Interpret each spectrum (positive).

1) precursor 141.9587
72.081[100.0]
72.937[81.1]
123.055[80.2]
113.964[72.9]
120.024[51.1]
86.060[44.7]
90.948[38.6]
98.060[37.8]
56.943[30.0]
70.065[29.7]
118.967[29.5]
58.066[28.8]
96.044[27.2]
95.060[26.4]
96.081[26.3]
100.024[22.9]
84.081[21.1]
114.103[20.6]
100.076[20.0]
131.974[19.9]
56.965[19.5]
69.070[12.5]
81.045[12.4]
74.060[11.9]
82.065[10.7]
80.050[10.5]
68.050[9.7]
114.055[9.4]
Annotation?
Probably not a sample metabolite as such: iron adduct ion, FeC3H4NO2+. This scan alone may not settle the call. (p = 0.94). It comes off at 0.4 min.

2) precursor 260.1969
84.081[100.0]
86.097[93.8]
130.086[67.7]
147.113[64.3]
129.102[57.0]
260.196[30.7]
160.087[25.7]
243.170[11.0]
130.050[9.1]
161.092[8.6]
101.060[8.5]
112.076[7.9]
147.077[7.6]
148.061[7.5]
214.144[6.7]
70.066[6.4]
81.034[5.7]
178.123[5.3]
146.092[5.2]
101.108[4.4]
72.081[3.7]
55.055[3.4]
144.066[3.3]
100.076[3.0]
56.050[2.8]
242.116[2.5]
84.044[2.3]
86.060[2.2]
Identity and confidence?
Ion C12H26N3O3+, likely [M+H]+ of C12H25N3O3; structure open. Likely class: Carboxylic acids and derivatives. (p = 0.96). It comes off at 0.5 min.
Peak formulas, by exact mass: 70.066 = C4H8N+ (C8H18N2O3 lost); 81.034 = C5H5O+ (C7H21N3O2 lost); 84.081 = C5H10N+ (C7H16N2O3 lost); 86.097 = C5H12N+ (C7H14N2O3 lost); 101.060 = C5H9O2+ (C7H17N3O lost); 101.108 = C5H13N2+ (C7H13NO3 lost); 112.076 = C6H10NO+ (C6H16N2O2 lost); 129.102 = C6H13N2O+ (C6H13NO2 lost); 130.050 = C5H8NO3+ (C7H18N2 lost); 130.086 = C6H12NO2+ (C6H14N2O lost); 146.092 = C5H12N3O2+ (C7H14O lost); 147.077 = C5H11N2O3+ (C7H15N lost); 147.113 = C6H15N2O2+ (C6H11NO lost); 178.123 = C11H16NO+ (CH10N2O2 lost); 214.144 = C11H20NO3+ (CH6N2 lost); 243.170 = C12H23N2O3+ (NH3 lost); 260.196 = C12H26N3O3+ (precursor)
Candidates for C12H25N3O3 [M+H]+, with the chance of each: isoleucyl-lysine, CCC(C)C(N)C(=O)NC(CCCCN)C(=O)O: 20%; leucyllysine, CC(C)CC(N)C(=O)NC(CCCCN)C(=O)O: 12%; not listed: 68%

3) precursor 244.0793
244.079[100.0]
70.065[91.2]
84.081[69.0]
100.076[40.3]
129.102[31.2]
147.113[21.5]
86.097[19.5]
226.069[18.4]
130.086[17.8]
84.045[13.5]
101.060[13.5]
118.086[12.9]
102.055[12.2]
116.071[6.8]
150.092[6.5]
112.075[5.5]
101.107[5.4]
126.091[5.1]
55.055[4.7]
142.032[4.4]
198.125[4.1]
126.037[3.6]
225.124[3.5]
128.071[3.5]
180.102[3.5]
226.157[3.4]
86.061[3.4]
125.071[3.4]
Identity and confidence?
Best ion formula, uncertain: C8H15NNaO6+. This ion alone may not settle the call. (p = 0.90). It comes off at 0.5 min.
Peak formulas, by exact mass: 55.055 = C4H7+ (C4H8NNaO6 lost); 70.065 = C4H8N+ (C4H7NaO6 lost); 84.045 = C4H6NO+ (C4H9NaO5 lost); 84.081 = C5H10N+ (C3H5NaO6 lost); 86.097 = C5H12N+ (C3H3NaO6 lost); 100.076 = C5H10NO+ (C3H5NaO5 lost); 101.060 = C5H9O2+ (C3H6NNaO4 lost); 102.055 = C4H8NO2+ (C4H7NaO4 lost); 112.075 = C6H10NO+ (C2H5NaO5 lost); 116.071 = C5H10NO2+ (C3H5NaO4 lost); 118.086 = C5H12NO2+ (C3H3NaO4 lost); 126.091 = C7H12NO+ (CH3NaO5 lost); 130.086 = C6H12NO2+ (C2H3NaO4 lost); 226.069 = C8H13NNaO5+ (H2O lost); 244.079 = C8H15NNaO6+ (precursor)

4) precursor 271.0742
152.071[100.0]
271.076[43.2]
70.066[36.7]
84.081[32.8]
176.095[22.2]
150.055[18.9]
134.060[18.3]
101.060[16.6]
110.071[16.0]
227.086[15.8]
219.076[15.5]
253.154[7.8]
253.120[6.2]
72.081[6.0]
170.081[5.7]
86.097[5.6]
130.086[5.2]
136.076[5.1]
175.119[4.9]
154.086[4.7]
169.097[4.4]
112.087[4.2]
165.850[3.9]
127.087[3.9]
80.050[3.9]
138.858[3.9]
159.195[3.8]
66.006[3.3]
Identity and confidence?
Best ion formula, uncertain: C11H15N2O4S+. (p = 0.72). It comes off at 0.5 min.
Peak formulas, by exact mass: 70.066 = C4H8N+; 72.081 = C4H10N+ (C7H5NO4S lost); 84.081 = C5H10N+ (C6H5NO4S lost); 86.097 = C5H12N+ (C6H3NO4S lost); 101.060 = C5H9O2+ (C6H6N2O2S lost); 130.086 = C6H12NO2+ (C5H3NO2S lost); 134.060 = C8H8NO+ (C3H7NO3S lost); 136.076 = C8H10NO+ (C3H5NO3S lost); 150.055 = C8H8NO2+ (C3H7NO2S lost); 152.071 = C8H10NO2+ (C3H5NO2S lost); 154.086 = C8H12NO2+ (C3H3NO2S lost); 169.097 = C8H13N2O2+ (C3H2O2S lost); 170.081 = C8H12NO3+ (C3H3NOS lost); 176.095 = C10H12N2O+•; 219.076 = C11H11N2O3+ (H4OS lost); 227.086 = C10H15N2O2S+ (CO2 lost); 271.076 = C11H15N2O4S+ (precursor)
Candidates for C11H14N2O4S [M+H]+, with the chance of each: Cc1ncc(CO)c(C2NC(C(=O)O)CS2)c1O: 33%; not listed: 67%

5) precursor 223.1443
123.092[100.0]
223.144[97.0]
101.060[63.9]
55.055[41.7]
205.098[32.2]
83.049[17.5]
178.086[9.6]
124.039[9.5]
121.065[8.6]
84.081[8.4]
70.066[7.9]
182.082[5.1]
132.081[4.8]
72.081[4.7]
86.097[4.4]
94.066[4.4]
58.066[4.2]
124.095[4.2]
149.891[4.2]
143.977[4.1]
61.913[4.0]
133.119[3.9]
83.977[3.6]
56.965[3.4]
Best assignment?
Best ion formula, uncertain: C12H19N2O2+. (p = 0.64). It comes off at 0.5 min.
Peak formulas, by exact mass: 55.055 = C4H7+ (C8H12N2O2 lost); 58.066 = C3H8N+ (C9H11NO2 lost); 70.066 = C4H8N+ (C8H11NO2 lost); 72.081 = C4H10N+ (C8H9NO2 lost); 83.049 = C5H7O+ (C7H12N2O lost); 84.081 = C5H10N+ (C7H9NO2 lost); 86.097 = C5H12N+ (C7H7NO2 lost); 94.066 = C6H8N+ (C6H11NO2 lost); 101.060 = C5H9O2+ (C7H10N2 lost); 121.065 = C8H9O+ (C4H10N2O lost); 123.092 = C7H11N2+ (C5H8O2 lost); 124.039 = C6H6NO2+ (C6H13N lost); 132.081 = C9H10N+ (C3H9NO2 lost); 178.086 = C10H12NO2+ (C2H7N lost); 223.144 = C12H19N2O2+ (precursor)

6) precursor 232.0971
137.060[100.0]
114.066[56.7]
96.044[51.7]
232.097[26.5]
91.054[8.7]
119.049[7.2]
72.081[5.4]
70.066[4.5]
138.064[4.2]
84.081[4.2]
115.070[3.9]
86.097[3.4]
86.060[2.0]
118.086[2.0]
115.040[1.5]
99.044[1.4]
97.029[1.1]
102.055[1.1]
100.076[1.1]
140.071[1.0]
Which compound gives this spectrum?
Best ion formula, uncertain: C13H14NO3+. (p = 0.58). It comes off at 0.5 min.
Peak formulas, by exact mass: 70.066 = C4H8N+ (C9H6O3 lost); 84.081 = C5H10N+ (C8H4O3 lost); 91.054 = C7H7+ (C6H7NO3 lost); 96.044 = C5H6NO+ (C8H8O2 lost); 119.049 = C8H7O+ (C5H7NO2 lost); 137.060 = C8H9O2+ (C5H5NO lost); 232.097 = C13H14NO3+ (precursor)
Candidates for C13H14NO3 [M]+, with the chance of each: Oc1ccc[n+](CCc2ccc(O)c(O)c2)c1 (in silico): 18%; not listed: 82%

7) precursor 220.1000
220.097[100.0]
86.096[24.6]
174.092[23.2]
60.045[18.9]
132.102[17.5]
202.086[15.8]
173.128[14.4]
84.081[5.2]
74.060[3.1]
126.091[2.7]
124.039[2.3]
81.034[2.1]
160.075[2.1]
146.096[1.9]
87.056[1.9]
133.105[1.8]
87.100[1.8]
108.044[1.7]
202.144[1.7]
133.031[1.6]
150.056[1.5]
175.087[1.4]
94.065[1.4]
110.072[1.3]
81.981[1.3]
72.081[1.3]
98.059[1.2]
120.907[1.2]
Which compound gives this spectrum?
By mass alone: 132.102 C6H14NO2+, 126.091 C7H12NO+, 86.096 C5H12N+, 84.081 C5H10N+, 74.060 C3H8NO+, 72.081 C4H10N+, 60.045 C2H6NO+. Possible markers: 86.096 (leucine or isoleucine immonium), 84.081 (lysine or pipecolate immonium). No formula scored well. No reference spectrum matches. It comes off at 0.5 min.

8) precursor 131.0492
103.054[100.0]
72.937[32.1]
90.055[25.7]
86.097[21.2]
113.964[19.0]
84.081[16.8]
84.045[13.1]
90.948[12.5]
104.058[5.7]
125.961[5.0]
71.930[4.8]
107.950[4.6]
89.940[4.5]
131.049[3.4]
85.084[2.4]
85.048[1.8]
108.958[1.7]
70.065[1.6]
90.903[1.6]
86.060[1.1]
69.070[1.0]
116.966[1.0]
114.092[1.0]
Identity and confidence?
Neutral losses: CO to 103.054. By mass alone: 103.054 C8H7+, 84.081 C5H10N+. Possible markers: 84.081 (lysine or pipecolate immonium). No formula scored well. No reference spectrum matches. It comes off at 0.5 min.

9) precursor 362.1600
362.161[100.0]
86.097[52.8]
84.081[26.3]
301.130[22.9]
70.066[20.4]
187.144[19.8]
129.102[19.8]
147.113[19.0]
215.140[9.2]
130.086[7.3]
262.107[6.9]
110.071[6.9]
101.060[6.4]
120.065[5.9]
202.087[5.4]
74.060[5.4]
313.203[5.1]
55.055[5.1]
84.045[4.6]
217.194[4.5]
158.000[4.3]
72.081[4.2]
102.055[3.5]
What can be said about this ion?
By mass alone: 147.113 C6H15N2O2+, 130.086 C6H12NO2+, 129.102 C6H13N2O+, 120.065 C4H10NO3+, 110.071 C5H8N3+, 102.055 C4H8NO2+, 101.060 C5H9O2+, 86.097 C5H12N+, 84.081 C5H10N+, 84.045 C4H6NO+, 74.060 C3H8NO+, 72.081 C4H10N+, 70.066 C4H8N+, 55.055 C4H7+. Possible markers: 86.097 (leucine or isoleucine immonium), 84.081 (lysine or pipecolate immonium), 70.066 (proline immonium). No formula scored well. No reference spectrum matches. It comes off at 0.5 min.

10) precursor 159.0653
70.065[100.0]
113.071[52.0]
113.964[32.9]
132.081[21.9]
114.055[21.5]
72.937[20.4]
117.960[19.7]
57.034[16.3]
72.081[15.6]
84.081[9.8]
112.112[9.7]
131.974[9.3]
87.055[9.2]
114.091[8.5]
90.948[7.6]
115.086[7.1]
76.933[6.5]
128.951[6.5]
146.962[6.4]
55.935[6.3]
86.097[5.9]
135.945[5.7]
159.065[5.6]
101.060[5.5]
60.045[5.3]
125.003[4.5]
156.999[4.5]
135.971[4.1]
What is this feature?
By mass alone: 114.055 C5H8NO2+, 113.071 C5H9N2O+, 101.060 C5H9O2+, 87.055 C3H7N2O+, 57.034 C3H5O+. No formula scored well. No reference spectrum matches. It comes off at 0.5 min.

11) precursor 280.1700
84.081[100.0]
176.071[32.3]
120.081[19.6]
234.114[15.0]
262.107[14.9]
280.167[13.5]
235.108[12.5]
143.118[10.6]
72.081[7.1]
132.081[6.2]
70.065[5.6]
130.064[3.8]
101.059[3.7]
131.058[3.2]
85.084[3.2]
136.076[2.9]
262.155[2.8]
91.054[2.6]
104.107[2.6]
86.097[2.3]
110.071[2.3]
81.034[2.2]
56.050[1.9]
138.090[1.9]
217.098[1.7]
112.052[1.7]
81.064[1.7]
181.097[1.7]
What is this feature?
By mass alone: 143.118 C7H15N2O+, 132.081 C9H10N+, 120.081 C8H10N+, 84.081 C5H10N+, 72.081 C4H10N+, 70.065 C4H8N+. Possible markers: 120.081 (phenylalanine immonium), 84.081 (lysine or pipecolate immonium). No formula scored well. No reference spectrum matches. It comes off at 0.5 min.

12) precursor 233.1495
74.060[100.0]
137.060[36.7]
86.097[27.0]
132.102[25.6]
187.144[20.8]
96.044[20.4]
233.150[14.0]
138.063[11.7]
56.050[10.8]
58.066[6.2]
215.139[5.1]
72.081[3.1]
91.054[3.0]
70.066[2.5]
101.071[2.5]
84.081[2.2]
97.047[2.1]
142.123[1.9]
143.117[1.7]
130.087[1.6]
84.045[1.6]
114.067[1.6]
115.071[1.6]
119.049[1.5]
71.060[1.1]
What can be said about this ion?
Ion C10H21N2O4+, likely [M+H]+ of C10H20N2O4; structure open. Likely class: Carboxylic acids and derivatives. (p = 0.95). It comes off at 0.5 min.
Peak formulas, by exact mass: 56.050 = C3H6N+ (C7H15NO4 lost); 58.066 = C3H8N+ (C7H13NO4 lost); 74.060 = C3H8NO+ (C7H13NO3 lost); 86.097 = C5H12N+ (C5H9NO4 lost); 96.044 = C5H6NO+ (C5H15NO3 lost); 132.102 = C6H14NO2+ (C4H7NO2 lost); 137.060 = C8H9O2+ (C2H12N2O2 lost); 187.144 = C9H19N2O2+ (CH2O2 lost); 215.139 = C10H19N2O3+ (H2O lost); 233.150 = C10H21N2O4+ (precursor)
Candidates for C10H20N2O4 [M+H]+, with the chance of each: Threonylleucine, CC(C)CC(NC(=O)C(N)C(C)O)C(=O)O: 30%; Thr-Ile, CCC(C)C(NC(=O)C(N)C(C)O)C(=O)O: 10%; not listed: 60%

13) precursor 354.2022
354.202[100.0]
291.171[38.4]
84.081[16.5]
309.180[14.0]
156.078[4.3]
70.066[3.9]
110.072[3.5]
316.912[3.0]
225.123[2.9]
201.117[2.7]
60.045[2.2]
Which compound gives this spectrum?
Best ion formula, uncertain: C17H28N3O5+. (p = 0.64). It comes off at 0.5 min.
Peak formulas, by exact mass: 60.045 = C2H6NO+; 70.066 = C4H8N+; 84.081 = C5H10N+; 110.072 = C5H8N3+; 156.078 = C6H10N3O2+ (C11H18O3 lost); 225.123 = C11H17N2O3+ (C6H11NO2 lost); 291.171 = C16H23N2O3+ (CH5NO2 lost); 309.180 = C16H25N2O4+ (CH3NO lost); 354.202 = C17H28N3O5+ (precursor)

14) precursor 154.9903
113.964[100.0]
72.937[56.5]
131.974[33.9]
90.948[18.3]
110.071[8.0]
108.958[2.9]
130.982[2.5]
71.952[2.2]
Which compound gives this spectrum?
Reads as inorganic or metal-containing ion. (p = 0.80). It comes off at 0.6 min.

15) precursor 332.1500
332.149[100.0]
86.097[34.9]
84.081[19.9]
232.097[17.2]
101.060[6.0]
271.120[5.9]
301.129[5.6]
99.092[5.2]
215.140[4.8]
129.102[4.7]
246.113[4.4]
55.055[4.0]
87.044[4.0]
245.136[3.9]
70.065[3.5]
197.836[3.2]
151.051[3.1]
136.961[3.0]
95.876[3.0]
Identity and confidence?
Ion C18H22NO5+, likely [M+H]+ of C18H21NO5; structure open. This scan alone may not settle the call. (p = 0.75). It comes off at 0.6 min.
Peak formulas, by exact mass: 55.055 = C4H7+; 70.065 = C4H8N+; 84.081 = C5H10N+; 86.097 = C5H12N+; 87.044 = C4H7O2+; 101.060 = C5H9O2+; 232.097 = C13H14NO3+ (C5H8O2 lost); 246.113 = C14H16NO3+ (C4H6O2 lost); 271.120 = C16H17NO3+•; 332.149 = C18H22NO5+ (precursor)

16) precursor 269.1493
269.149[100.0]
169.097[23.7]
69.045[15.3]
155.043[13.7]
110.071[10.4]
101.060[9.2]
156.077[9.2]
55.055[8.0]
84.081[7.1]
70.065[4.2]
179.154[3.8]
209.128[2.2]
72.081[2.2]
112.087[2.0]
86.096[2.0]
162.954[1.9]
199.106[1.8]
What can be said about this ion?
Best ion formula, uncertain: C13H21N2O4+. This ion alone may not settle the call. (p = 0.87). It comes off at 0.6 min.
Peak formulas, by exact mass: 55.055 = C4H7+; 69.045 = C3H5N2+; 70.065 = C4H8N+ (C9H13NO4 lost); 72.081 = C4H10N+ (C9H11NO4 lost); 84.081 = C5H10N+ (C8H11NO4 lost); 86.096 = C5H12N+ (C8H9NO4 lost); 101.060 = C5H9O2+ (C8H12N2O2 lost); 169.097 = C8H13N2O2+ (C5H8O2 lost); 179.154 = C11H19N2+ (C2H2O4 lost); 209.128 = C11H17N2O2+ (C2H4O2 lost); 269.149 = C13H21N2O4+ (precursor)

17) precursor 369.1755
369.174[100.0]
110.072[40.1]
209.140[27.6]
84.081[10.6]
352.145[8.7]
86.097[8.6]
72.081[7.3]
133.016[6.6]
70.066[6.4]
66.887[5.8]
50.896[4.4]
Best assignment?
By mass alone: 110.072 C5H8N3+, 86.097 C5H12N+, 84.081 C5H10N+, 72.081 C4H10N+, 70.066 C4H8N+. Possible markers: 110.072 (histidine immonium), 86.097 (leucine or isoleucine immonium), 84.081 (lysine or pipecolate immonium). No formula scored well. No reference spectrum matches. It comes off at 0.6 min.

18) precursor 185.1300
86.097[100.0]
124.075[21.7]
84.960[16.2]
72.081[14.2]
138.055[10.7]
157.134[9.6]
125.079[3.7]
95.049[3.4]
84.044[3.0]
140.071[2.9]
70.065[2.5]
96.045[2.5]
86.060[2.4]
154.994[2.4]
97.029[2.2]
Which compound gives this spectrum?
Ion C9H17N2O2+, likely [M+H]+ of C9H16N2O2; structure open. Likely class: Carboxylic acids and derivatives. (p = 0.81). It comes off at 0.6 min.
Peak formulas, by exact mass: 72.081 = C4H10N+ (C5H7NO2 lost); 86.097 = C5H12N+ (C4H5NO2 lost); 124.075 = C7H10NO+ (C2H7NO lost); 157.134 = C8H17N2O+ (CO lost)

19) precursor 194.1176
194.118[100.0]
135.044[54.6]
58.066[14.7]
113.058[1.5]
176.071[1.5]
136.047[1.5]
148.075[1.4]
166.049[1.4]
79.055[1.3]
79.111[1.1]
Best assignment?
[M]+ of C11H16NO2; best candidate, uncertain: (4-carboxyphenyl)methyl-trimethylazanium, C[N+](C)(C)Cc1ccc(C(=O)O)cc1. (p = 0.57). It comes off at 0.6 min.
Peak formulas, by exact mass: 58.066 = C3H8N+ (C8H8O2 lost); 135.044 = C8H7O2+ (C3H9N lost); 194.118 = C11H16NO2+ (precursor)
Candidates for C11H16NO2 [M]+, with the chance of each: (4-carboxyphenyl)methyl-trimethylazanium, C[N+](C)(C)Cc1ccc(C(=O)O)cc1: 57%; (3-carboxyphenyl)methyl-trimethylazanium, C[N+](C)(C)Cc1cccc(C(=O)O)c1: 6%; not listed: 37%

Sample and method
Sample origin: Rattus norvegicus
MS platform: Q Exactive
Preparation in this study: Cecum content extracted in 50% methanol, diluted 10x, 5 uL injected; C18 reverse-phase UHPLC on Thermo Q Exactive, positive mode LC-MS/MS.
Material: cecum
Method: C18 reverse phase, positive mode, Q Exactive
Setting: site MI
Extract: 50% MeOH
Study: CMI - SEED - Cecum Metabolomics
Accession: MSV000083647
